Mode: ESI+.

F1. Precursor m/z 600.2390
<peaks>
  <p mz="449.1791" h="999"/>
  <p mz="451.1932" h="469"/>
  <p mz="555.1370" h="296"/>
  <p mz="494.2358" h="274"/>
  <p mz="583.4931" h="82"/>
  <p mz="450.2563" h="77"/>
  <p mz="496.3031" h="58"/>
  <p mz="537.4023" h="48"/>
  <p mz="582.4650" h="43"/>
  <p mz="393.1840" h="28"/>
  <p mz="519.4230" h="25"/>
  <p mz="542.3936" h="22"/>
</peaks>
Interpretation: Tentative formulas, best first: C31H38NO11+ 0.34. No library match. Observed at 10.8 min.

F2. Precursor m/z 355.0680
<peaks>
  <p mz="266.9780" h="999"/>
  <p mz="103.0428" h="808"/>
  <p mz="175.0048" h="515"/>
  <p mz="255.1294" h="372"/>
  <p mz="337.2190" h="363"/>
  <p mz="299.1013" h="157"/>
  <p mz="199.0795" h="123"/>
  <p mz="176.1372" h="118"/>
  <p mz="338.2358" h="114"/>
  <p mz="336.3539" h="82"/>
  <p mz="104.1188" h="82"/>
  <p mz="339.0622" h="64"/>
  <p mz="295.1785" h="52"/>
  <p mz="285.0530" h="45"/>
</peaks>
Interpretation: Reads as siloxane background ion. A better scan would help confirm this. Observed at 10.9 min.

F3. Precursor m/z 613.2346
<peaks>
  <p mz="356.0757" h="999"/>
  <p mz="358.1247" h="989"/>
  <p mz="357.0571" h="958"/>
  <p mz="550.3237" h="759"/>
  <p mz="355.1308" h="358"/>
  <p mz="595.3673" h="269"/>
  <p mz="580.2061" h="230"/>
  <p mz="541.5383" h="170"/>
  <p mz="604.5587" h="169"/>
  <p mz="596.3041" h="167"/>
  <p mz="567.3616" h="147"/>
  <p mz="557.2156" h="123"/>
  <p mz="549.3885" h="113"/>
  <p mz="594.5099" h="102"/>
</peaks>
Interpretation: Tentative formulas, best first: C31H37N2O11+ 0.10. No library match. Observed at 11.3 min.

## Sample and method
Organism or sample type: Mus musculus
Acquired on: LTQ Orbitrap Velos Pro
Material: lung
Time: 7 days
Method: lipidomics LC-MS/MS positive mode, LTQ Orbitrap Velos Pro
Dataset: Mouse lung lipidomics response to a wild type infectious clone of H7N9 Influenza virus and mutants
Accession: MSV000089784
